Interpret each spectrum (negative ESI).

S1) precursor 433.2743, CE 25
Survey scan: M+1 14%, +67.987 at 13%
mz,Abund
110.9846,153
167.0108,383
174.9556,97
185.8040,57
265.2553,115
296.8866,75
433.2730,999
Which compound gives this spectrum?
Tentative composition C22H42O6P-. This ion alone may not settle the call. Eluted at 2.4 min.

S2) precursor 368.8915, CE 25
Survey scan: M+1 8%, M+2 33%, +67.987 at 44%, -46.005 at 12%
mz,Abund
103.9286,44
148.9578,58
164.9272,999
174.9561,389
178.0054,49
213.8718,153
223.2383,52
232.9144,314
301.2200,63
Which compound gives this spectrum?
Reads as inorganic or metal-containing ion. Estimated probability 0.80. Eluted at 2.4 min.

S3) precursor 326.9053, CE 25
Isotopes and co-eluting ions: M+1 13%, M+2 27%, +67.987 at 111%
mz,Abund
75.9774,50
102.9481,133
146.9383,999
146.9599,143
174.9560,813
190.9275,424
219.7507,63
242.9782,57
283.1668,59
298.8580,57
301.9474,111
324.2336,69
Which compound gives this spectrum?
Reads as inorganic or metal-containing ion. Estimated probability 0.80. Eluted at 2.4 min.

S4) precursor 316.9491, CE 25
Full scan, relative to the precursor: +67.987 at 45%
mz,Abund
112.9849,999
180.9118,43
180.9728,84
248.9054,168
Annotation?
Reads as inorganic or metal-containing ion. Estimated probability 0.80. Eluted at 2.4 min.

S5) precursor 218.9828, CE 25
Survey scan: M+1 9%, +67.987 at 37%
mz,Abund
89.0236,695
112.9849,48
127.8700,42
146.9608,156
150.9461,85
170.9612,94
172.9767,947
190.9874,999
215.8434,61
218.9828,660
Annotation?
Reads as inorganic or metal-containing ion. Estimated probability 0.80. Eluted at 2.4 min.

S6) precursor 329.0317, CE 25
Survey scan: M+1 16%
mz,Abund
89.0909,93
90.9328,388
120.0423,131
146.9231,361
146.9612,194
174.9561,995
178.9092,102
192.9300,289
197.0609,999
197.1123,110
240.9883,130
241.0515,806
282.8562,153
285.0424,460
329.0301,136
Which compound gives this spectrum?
Likely formula C16H10O8 ([M-H]-, ion C16H9O8-). Some main peaks are unassigned, so the spectrum may be mixed. Eluted at 2.4 min.

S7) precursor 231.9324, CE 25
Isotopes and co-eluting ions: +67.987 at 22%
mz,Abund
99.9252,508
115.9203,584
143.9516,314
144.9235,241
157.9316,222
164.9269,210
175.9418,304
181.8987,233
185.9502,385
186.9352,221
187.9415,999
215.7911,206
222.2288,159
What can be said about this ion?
Reads as inorganic or metal-containing ion. Estimated probability 0.80. Eluted at 2.4 min.

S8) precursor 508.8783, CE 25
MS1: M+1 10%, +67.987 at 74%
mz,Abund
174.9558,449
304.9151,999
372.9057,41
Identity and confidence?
Reads as inorganic or metal-containing ion. Estimated probability 0.80. Eluted at 2.4 min.

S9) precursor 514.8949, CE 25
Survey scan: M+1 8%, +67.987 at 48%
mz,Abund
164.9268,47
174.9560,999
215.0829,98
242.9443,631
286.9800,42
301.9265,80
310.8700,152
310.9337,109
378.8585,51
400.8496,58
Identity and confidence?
Reads as inorganic or metal-containing ion. Estimated probability 0.80. Eluted at 2.4 min.

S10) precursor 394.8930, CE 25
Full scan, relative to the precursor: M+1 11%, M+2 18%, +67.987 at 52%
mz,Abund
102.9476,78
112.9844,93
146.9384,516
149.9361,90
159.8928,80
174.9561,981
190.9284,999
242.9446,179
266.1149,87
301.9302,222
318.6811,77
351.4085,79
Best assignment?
Reads as inorganic or metal-containing ion. Estimated probability 0.80. Eluted at 2.4 min.

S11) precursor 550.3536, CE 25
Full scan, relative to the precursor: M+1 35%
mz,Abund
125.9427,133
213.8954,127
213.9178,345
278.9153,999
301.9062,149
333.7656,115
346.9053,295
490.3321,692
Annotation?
Tentative composition C27H53NO8P-. Some main peaks are unassigned, so the spectrum may be mixed. Eluted at 2.4 min.

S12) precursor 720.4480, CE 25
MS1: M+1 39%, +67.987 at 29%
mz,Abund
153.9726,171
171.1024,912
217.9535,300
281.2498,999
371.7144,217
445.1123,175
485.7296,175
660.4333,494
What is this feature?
Tentative composition C36H67NO11P-. Eluted at 2.4 min.
Peaks:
m/z 281.2498 C18H33O2-
m/z 171.1024 C9H15O3-

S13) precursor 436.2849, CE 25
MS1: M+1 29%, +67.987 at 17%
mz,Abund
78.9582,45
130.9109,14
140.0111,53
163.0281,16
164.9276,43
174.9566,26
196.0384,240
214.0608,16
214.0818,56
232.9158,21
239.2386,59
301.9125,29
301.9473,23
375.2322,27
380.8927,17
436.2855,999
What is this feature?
Composition C21H43NO6P-; not identified further. Likely class: Glycerophospholipids. This scan alone may not settle the call. Estimated probability 0.98. Eluted at 2.4 min.
Peaks:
m/z 436.2855 precursor
m/z 375.2322 C19H36O5P- (loss of C2H7NO)
m/z 239.2386 C16H31O- (loss of C5H12NO5P)
m/z 196.0384 C5H11NO5P-

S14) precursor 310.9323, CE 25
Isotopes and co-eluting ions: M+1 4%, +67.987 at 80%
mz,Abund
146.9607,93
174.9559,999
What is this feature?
Reads as inorganic or metal-containing ion. Estimated probability 0.80. Eluted at 2.4 min.

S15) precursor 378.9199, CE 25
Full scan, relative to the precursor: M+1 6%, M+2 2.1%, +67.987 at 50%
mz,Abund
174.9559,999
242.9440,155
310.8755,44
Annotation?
Reads as inorganic or metal-containing ion. Estimated probability 0.80. Eluted at 2.4 min.

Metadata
Species: Homo sapiens
MS platform: ABI Sciex 6600 TripleTOF
Strain: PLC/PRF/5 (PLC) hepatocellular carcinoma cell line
Material: Cultured cells
Genotype: wild type
Sample: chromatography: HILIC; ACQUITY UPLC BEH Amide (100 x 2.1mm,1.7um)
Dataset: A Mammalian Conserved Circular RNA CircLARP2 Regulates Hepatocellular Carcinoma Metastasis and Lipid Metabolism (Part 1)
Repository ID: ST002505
